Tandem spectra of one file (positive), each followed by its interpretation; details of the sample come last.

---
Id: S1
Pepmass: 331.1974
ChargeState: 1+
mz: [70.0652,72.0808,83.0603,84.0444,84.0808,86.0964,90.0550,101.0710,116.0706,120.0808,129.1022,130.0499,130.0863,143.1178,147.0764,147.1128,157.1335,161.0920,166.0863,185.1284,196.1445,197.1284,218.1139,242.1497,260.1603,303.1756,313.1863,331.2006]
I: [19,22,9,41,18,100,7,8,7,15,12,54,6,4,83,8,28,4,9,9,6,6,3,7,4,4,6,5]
ann: ["C4H8N+","C4H10N+","C4H7N2+","C4H6NO+","C5H10N+","C5H12N+","C3H8NO2+","C4H9N2O+","C5H10NO2+","C8H10N+","C6H13N2O+","C5H8NO3+","C6H12NO2+","C7H15N2O+","C5H11N2O3+","C6H15N2O2+","C8H17N2O+",null,"C9H12NO2+","C9H17N2O2+","C10H18N3O+","C10H17N2O2+",null,"C11H20N3O3+ (loss of C3H7NO2)",null,null,"C14H25N4O4+ (loss of H2O)","C14H27N4O5+ precursor"]
-> [M+H]+ of C14H26N4O5; a weak lead is Ile-Ala-Gln, CCC(C)C(N)C(=O)NC(C)C(=O)NC(CCC(N)=O)C(=O)O or something close to it. Likely class: Polypeptides. Estimated probability 0.51. RT 0.6 min.
Chance of each structure for C14H26N4O5 [M+H]+: 38% Ile-Ala-Gln, CCC(C)C(N)C(=O)NC(C)C(=O)NC(CCC(N)=O)C(=O)O; 62% none of these

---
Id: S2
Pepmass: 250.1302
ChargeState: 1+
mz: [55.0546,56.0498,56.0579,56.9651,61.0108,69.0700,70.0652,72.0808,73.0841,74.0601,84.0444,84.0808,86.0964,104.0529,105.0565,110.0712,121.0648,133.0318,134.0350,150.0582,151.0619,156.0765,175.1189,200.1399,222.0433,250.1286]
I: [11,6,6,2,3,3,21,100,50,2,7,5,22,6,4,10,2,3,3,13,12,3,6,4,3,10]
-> [M+H]+ of C10H20N2O3S; a weak lead is CSCCC(NC(=O)C(N)C(C)C)C(=O)O or something close to it. Likely class: Carboxylic acids and derivatives. The selected precursor is its M+1 isotope peak. Estimated probability 0.64. RT 0.8 min.

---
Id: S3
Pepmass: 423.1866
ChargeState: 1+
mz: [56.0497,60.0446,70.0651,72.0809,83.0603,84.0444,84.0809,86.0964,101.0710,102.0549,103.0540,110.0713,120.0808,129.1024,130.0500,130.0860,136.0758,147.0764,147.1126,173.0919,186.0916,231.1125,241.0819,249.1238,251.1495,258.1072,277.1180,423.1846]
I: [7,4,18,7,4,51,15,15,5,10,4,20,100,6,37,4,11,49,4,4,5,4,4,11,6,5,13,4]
ann: ["C3H6N+",null,"C4H8N+","C4H10N+","C4H7N2+","C4H6NO+","C5H10N+","C5H12N+","C4H9N2O+","C4H8NO2+",null,"C5H8N3+","C8H10N+","C6H13N2O+","C5H8NO3+",null,"C8H10NO+","C5H11N2O3+",null,null,"C12H12NO+",null,null,"C13H17N2O3+",null,null,"C14H17N2O4+","C19H27N4O7+ precursor"]
-> Ion C19H27N4O7+, likely [M+H]+ of C19H26N4O7; structure open. Estimated probability 0.99. RT 0.9 min.
Chance of each structure for C19H26N4O7 [M+H]+: 7% Glu-Phe-Gln, NC(=O)CCC(NC(=O)C(Cc1ccccc1)NC(=O)C(N)CCC(=O)O)C(=O)O; 6% Phe-Glu-Gln, NC(=O)CCC(NC(=O)C(CCC(=O)O)NC(=O)C(N)Cc1ccccc1)C(=O)O; 87% none of these

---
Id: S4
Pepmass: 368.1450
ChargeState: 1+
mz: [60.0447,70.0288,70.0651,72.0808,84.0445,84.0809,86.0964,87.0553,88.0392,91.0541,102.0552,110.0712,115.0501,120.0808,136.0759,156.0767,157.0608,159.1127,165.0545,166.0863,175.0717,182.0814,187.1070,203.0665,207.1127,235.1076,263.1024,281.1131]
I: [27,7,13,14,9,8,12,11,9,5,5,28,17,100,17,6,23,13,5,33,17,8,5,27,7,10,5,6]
ann: ["C2H6NO+","C3H4NO+","C4H8N+","C4H10N+","C4H6NO+","C5H10N+","C5H12N+","C3H7N2O+","C3H6NO2+","C7H7+","C4H8NO2+","C5H8N3+","C4H7N2O2+","C8H10N+","C8H10NO+","C6H10N3O2+","C6H9N2O3+","C7H15N2O2+","C9H9O3+","C9H12NO2+","C6H11N2O4+","C9H12NO3+","C8H15N2O3+","C7H11N2O5+","C11H15N2O2+","C12H15N2O3+","C13H15N2O4+","C13H17N2O5+ (loss of C3H5NO2)"]
-> Likely Ser-Asp-Phe, NC(CO)C(=O)NC(CC(=O)O)C(=O)NC(Cc1ccccc1)C(=O)O or a close isomer (C16H21N3O7, [M+H]+). Likely class: Polypeptides. Estimated probability 0.71. RT 1.3 min.
Chance of each structure for C16H21N3O7 [M+H]+: 71% Ser-Asp-Phe, NC(CO)C(=O)NC(CC(=O)O)C(=O)NC(Cc1ccccc1)C(=O)O; 29% none of these

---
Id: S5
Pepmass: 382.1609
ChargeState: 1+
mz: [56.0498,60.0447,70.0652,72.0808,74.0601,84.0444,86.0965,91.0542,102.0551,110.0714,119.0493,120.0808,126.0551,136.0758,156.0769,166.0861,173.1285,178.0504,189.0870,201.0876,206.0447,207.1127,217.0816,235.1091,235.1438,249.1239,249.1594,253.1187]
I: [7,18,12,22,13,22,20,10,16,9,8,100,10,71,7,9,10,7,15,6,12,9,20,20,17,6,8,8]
ann: ["C3H6N+","C2H6NO+","C4H8N+","C4H10N+","C3H8NO+","C4H6NO+","C5H12N+","C7H7+","C4H8NO2+","C5H8N3+","C8H7O+","C8H10N+","C6H8NO2+","C8H10NO+","C6H10N3O2+","C9H12NO2+","C8H17N2O2+","C9H8NO3+","C7H13N2O4+","C8H13N2O4+","C10H8NO4+","C11H15N2O2+","C8H13N2O5+",null,"C13H19N2O2+","C13H17N2O3+","C14H21N2O2+","C12H17N2O4+"]
-> Ion C17H24N3O7+, likely [M+H]+ of C17H23N3O7; structure open. Estimated probability 0.99. RT 1.4 min.
Chance of each structure for C17H23N3O7 [M+H]+: 7% Asp-Thr-Phe, CC(O)C(NC(=O)C(N)CC(=O)O)C(=O)NC(Cc1ccccc1)C(=O)O; 6% Asp-Phe-Thr, CC(O)C(NC(=O)C(Cc1ccccc1)NC(=O)C(N)CC(=O)O)C(=O)O; 87% none of these

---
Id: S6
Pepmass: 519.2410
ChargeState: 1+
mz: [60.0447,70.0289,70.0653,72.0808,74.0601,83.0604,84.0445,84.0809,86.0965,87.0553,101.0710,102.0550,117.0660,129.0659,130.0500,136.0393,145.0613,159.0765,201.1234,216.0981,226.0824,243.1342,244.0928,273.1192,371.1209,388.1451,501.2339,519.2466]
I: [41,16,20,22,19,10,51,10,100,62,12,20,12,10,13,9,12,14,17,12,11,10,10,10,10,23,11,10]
ann: ["C2H6NO+","C3H4NO+","C4H8N+","C4H10N+","C3H8NO+","C4H7N2+","C4H6NO+","C5H10N+","C5H12N+","C3H7N2O+","C4H9N2O+","C4H8NO2+","C4H9N2O2+","C5H9N2O2+","C5H8NO3+","C7H6NO2+","C5H9N2O3+","C6H11N2O3+","C9H17N2O3+","C8H14N3O4+","C9H12N3O4+","C11H19N2O4+","C9H14N3O5+","C10H17N4O5+",null,"C14H22N5O8+",null,"C20H35N6O10+ precursor"]
-> Ion C20H35N6O10+, likely [M+H]+ of C20H34N6O10; structure open. This scan alone may not settle the call. Estimated probability 0.92. RT 1.5 min.

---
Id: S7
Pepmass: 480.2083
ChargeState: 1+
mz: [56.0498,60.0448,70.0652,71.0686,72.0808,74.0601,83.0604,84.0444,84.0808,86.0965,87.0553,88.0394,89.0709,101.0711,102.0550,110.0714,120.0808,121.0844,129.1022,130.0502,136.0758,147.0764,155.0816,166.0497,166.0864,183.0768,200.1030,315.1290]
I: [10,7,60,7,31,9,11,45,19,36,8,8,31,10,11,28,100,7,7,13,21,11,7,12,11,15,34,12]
ann: ["C3H6N+","C2H6NO+","C4H8N+",null,"C4H10N+","C3H8NO+","C4H7N2+","C4H6NO+","C5H10N+","C5H12N+","C3H7N2O+","C3H6NO2+","C3H9N2O+","C4H9N2O+","C4H8NO2+","C5H8N3+","C8H10N+",null,"C6H13N2O+","C5H8NO3+","C8H10NO+","C5H11N2O3+","C7H11N2O2+","C8H8NO3+","C9H12NO2+","C8H11N2O3+","C8H14N3O3+","C12H19N4O6+"]
-> Best ion formula, uncertain: C21H30N5O8+. Estimated probability 0.55. RT 2.0 min.

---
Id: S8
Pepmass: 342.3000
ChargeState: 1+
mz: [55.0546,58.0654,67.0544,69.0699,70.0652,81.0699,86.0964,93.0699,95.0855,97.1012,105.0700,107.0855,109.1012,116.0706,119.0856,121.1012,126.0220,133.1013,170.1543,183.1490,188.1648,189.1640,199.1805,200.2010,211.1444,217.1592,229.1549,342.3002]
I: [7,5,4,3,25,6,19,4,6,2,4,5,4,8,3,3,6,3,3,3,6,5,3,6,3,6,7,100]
ann: ["C4H7+","C3H8N+","C5H7+","C5H9+","C4H8N+","C6H9+","C5H12N+","C7H9+","C7H11+","C7H13+","C8H9+","C8H11+","C8H13+","C5H10NO2+","C9H11+","C9H13+",null,"C10H13+","C10H20NO+",null,"C10H22NO2+",null,null,"C12H26NO+",null,null,null,"C20H40NO3+ precursor"]
-> Best ion formula, uncertain: C20H40NO3+. Estimated probability 0.80. RT 2.5 min.

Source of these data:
Organism or sample type: Mus musculus
Acquired on: Q Exactive
Method: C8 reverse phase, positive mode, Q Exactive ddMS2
Time: 12 days post infection
Material: small intestine contents
Treatment: Trypanosoma cruzi infection
Dataset: Mice GIMap Small-Intestine Positive
